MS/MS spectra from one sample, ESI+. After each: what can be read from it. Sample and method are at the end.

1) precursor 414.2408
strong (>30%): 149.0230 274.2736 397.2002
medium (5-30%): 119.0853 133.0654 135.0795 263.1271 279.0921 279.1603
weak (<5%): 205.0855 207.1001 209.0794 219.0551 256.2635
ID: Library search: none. Candidate ion formulas, none certain: C20H36N3O4S+, score 0.11. Fragments with one fitting formula: 119.0853 C9H11+. Observed at 1.2 min.

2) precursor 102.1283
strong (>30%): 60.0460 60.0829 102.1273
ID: Best ion formula, uncertain: C6H16N+. Much of the strong signal is not assigned to this ion. Observed at 2.4 min.

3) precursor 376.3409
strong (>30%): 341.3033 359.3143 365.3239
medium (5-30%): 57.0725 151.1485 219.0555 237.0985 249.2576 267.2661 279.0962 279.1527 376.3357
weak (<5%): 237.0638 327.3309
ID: Best ion formula, uncertain: C21H46NO4+. Another ion of the same compound would help confirm this. Observed at 3.8 min.
Peaks:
  151.1485: C11H19+
  249.2576: C18H33+
  267.2661: C18H35O+
  341.3033: C21H41O3+ (H2O + NH3 lost)
  359.3143: C21H43O4+ (NH3 lost)

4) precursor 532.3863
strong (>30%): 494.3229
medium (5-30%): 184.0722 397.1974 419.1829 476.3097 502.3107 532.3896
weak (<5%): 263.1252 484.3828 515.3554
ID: Best ion formula, uncertain: C28H54NO8+. Much of the strong signal is not assigned to this ion. Observed at 1.2 min.

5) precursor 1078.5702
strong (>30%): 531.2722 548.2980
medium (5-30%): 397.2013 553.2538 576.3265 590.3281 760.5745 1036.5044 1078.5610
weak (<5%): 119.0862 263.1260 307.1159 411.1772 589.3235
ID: Best ion formula, uncertain: C66H80NO12+. Another ion of the same compound would help confirm this. Much of the strong signal is not assigned to this ion. Observed at 2.3 min.

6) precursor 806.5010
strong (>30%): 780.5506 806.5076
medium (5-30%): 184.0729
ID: Best ion formula, uncertain: C48H69N3NaO6+. Another ion of the same compound would help confirm this. Observed at 5.9 min.

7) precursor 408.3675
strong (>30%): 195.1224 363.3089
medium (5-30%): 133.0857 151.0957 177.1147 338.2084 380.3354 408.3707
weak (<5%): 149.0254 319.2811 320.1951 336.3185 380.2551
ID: Ion C22H50NO5+, likely [M+NH4]+ of C22H46O5; structure open. Observed at 1.8 min.
Structure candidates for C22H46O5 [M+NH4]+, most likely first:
  2-[2-[2-(2-tetradecoxyethoxy)ethoxy]ethoxy]ethanol, CCCCCCCCCCCCCCOCCOCCOCCOCCO: 49%
  something else: 51%
Peaks:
  151.0957: C6H15O4+
  195.1224: C8H19O5+
  363.3089: C20H43O5+ (C2H7N lost)
  408.3707: C22H50NO5+ precursor

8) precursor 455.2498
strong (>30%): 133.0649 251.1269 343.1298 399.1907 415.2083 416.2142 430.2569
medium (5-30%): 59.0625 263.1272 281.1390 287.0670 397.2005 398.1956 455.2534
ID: Best ion formula, uncertain: C26H35N2O5+. Another ion of the same compound would help confirm this. Observed at 1.0 min.
Peaks:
  133.0649: C9H9O+
  251.1269: C14H19O4+
  263.1272: C15H19O4+
  281.1390: C15H21O5+
  287.0670: C14H11N2O5+
  343.1298: C18H19N2O5+
  397.2005: C24H29O5+ (C2H6N2 lost)
  398.1956: C23H28NO5+ (C3H7N lost)
  399.1907: C22H27N2O5+ (C4H8 lost)
  455.2534: C26H35N2O5+ precursor

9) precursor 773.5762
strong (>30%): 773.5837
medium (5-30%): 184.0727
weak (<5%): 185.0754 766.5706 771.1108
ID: Likely the lipid PC 34:3 (C42H78NO8P, [M+NH4]+). Observed at 6.7 min.
Peaks:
  184.0727: C5H15NO4P+
  773.5837: C42H82N2O8P+ precursor

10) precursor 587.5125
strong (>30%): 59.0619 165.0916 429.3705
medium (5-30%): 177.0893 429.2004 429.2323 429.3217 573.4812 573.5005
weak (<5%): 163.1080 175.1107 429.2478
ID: Best ion formula, uncertain: C37H67N2O3+. Another ion of the same compound would help confirm this. Observed at 8.5 min.
Peaks:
  163.1080: C6H15N2O3+
  165.0916: C10H13O2+
  177.0893: C11H13O2+
  429.3705: C29H49O2+
  573.5005: C36H65N2O3+ (CH2 lost)

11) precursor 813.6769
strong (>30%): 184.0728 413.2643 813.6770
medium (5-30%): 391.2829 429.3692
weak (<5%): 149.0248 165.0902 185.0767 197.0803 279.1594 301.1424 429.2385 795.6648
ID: Ion C47H94N2O6P+, likely [M+H]+ of C47H93N2O6P; structure open. Observed at 9.6 min.

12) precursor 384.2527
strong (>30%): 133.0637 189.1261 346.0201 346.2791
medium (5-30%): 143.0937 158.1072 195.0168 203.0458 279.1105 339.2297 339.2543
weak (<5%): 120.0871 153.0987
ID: Best ion formula, uncertain: C24H34NO3+. Observed at 1.6 min.
Peaks:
  133.0637: C9H9O+
  189.1261: C13H17O+
  339.2297: C23H31O2+ (CH3NO lost)

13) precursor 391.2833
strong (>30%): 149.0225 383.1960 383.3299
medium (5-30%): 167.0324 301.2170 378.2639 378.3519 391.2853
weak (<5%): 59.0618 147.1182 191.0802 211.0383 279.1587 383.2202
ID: Ion C24H39O4+, likely [M+H]+ of C24H38O4; structure open. Likely class: Benzene and substituted derivatives. Observed at 2.4 min.
Structure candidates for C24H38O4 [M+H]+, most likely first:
  Dioctyl Phthalate, CCCCCCCCOC(=O)c1ccccc1C(=O)OCCCCCCCC: 5%
  2-hexadecoxycarbonylbenzoic acid, CCCCCCCCCCCCCCCCOC(=O)c1ccccc1C(=O)O: 5%
  1-O-heptyl 2-O-nonyl benzene-1,2-dicarboxylate, CCCCCCCCCOC(=O)c1ccccc1C(=O)OCCCCCCC: 4%
  something else: 86%
Peaks:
  149.0225: C8H5O3+
  167.0324: C8H7O4+
  301.2170: C20H29O2+ (C4H10O2 lost)
  391.2853: C24H39O4+ precursor

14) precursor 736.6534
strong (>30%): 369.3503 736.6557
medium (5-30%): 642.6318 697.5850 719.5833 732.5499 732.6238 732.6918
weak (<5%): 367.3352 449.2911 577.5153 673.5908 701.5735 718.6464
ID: Ion C49H86NO3+, likely [M+NH4]+ of C49H82O3; structure open. Likely class: Steroids and steroid derivatives. This scan alone may not settle the call. Observed at 9.5 min.
Structure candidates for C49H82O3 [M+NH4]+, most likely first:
  CCCCCc1oc(CCCCCCCCCCC(=O)OC2CCC3(C)C(=CCC4C3CCC3(C)C(C(C)CCCC(C)C)CCC43)C2)c(C)c1C: 19%
  CCCc1oc(CCCCCCCCCCCCC(=O)OC2CCC3(C)C(=CCC4C3CCC3(C)C(C(C)CCCC(C)C)CCC43)C2)c(C)c1C: 4%
  something else: 77%
Peaks:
  367.3352: C27H43+
  369.3503: C27H45+
  673.5908: C47H77O2+ (C2H9NO lost)
  718.6464: C49H84NO2+ (H2O lost)
  736.6557: C49H86NO3+ precursor

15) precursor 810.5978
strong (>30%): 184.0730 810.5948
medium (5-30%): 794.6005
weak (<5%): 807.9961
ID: Likely the lipid PC 38:4 (C46H84NO8P, [M+H]+). Observed at 6.9 min.
Peaks:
  184.0730: C5H15NO4P+
  810.5948: C46H85NO8P+ precursor

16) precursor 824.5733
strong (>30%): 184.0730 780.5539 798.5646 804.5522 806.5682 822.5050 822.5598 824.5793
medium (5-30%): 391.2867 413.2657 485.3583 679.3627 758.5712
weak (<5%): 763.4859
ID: Ion C46H83NO9P+, likely [M+H]+ of C46H82NO9P; structure open. Observed at 5.1 min.
Peaks:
  184.0730: C5H15NO4P+
  758.5712: C42H81NO8P+ (C4H2O lost)
  780.5539: C44H79NO8P+ (C2H4O lost)
  798.5646: C44H81NO9P+ (C2H2 lost)
  806.5682: C46H81NO8P+ (H2O lost)
  824.5793: C46H83NO9P+ precursor

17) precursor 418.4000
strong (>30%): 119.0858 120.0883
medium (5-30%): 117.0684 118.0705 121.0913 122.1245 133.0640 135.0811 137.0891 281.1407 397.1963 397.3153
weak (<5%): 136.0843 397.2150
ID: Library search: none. No formula scored well. Fragments with one fitting formula: 135.0811 C9H11O+, 119.0858 C9H11+. Observed at 0.7 min.

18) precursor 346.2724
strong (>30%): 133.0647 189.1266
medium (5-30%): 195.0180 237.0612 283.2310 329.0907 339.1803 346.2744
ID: Best ion formula, uncertain: C22H36NO2+. Observed at 1.6 min.
Peaks:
  133.0647: C9H9O+
  189.1266: C13H17O+
  346.2744: C22H36NO2+ precursor

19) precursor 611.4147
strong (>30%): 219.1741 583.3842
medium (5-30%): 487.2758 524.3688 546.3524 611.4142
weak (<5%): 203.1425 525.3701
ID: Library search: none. Candidate ion formulas, none certain: C34H59O9+, score 0.24. Neutral losses: C2H4 to 583.3842. Observed at 2.5 min.

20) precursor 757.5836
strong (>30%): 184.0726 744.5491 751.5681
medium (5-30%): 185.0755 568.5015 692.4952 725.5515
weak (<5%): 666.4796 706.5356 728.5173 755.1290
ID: Best ion formula, uncertain: C42H82N2O7P+. Observed at 6.1 min.

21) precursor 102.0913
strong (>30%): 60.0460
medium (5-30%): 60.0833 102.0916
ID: Best ion formula, uncertain: C5H12NO+. Much of the strong signal is not assigned to this ion. Observed at 2.9 min.

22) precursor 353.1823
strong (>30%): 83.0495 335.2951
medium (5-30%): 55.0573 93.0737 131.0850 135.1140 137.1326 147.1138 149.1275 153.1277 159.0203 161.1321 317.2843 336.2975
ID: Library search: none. No formula scored well. Fragments with one fitting formula: 161.1321 C12H17+, 149.1275 C6H17N2O2+, 137.1326 C10H17+. Observed at 2.1 min.

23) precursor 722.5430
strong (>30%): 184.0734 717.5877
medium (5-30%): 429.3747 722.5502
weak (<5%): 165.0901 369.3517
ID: The ion is C40H78NNaO6P+. Another ion of the same compound would help confirm this. Much of the strong signal is not assigned to this ion. Observed at 6.2 min.

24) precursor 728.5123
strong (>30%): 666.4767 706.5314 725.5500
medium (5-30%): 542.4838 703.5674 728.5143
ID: The ion is C38H76NNaO8P+. Another ion of the same compound would help confirm this. Much of the strong signal is not assigned to this ion. Observed at 6.1 min.

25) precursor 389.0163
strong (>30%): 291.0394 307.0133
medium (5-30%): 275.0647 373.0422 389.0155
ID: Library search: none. Candidate ion formulas, none certain: C18H14ClN2O2S2+, score 0.09. Neutral losses: H3PO4 to 291.0394. Observed at 0.4 min.

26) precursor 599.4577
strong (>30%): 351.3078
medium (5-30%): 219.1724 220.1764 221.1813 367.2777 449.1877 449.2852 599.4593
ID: Best ion formula, uncertain: C36H64NaO5+. Another ion of the same compound would help confirm this. Observed at 3.2 min.

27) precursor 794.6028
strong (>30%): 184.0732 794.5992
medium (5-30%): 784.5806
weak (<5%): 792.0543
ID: Likely the lipid PC O-38:5 (C46H84NO7P, [M+H]+). Observed at 6.9 min.
Peaks:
  184.0732: C5H15NO4P+
  794.5992: C46H85NO7P+ precursor

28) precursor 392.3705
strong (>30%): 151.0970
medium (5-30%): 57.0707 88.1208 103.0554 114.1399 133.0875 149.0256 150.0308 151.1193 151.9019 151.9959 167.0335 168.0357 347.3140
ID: Best ion formula, uncertain: C22H50NO4+. The call may need more than this one scan. Observed at 2.8 min.
Structure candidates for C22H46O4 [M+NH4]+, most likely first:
  2-[2-(2-hexadecoxyethoxy)ethoxy]ethanol, CCCCCCCCCCCCCCCCOCCOCCOCCO: 28%
  something else: 72%
Peaks:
  57.0707: C4H9+
  151.0970: C6H15O4+
  347.3140: C20H43O4+ (C2H7N lost)

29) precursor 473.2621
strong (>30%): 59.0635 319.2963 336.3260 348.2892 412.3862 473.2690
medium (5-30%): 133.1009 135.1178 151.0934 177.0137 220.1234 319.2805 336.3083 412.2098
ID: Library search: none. No formula scored well. Fragments with one fitting formula: 135.1178 C10H15+, 133.1009 C10H13+. Observed at 2.1 min.

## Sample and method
Organism: Homo sapiens
Study design: Human plasma lipidomics after dietary interventions: a saturated versus monounsaturated fat diet for 4 weeks, or overfeeding for 2 weeks. Runs are mostly individual plasma samples plus reference pooled samples.
Material: plasma
Title: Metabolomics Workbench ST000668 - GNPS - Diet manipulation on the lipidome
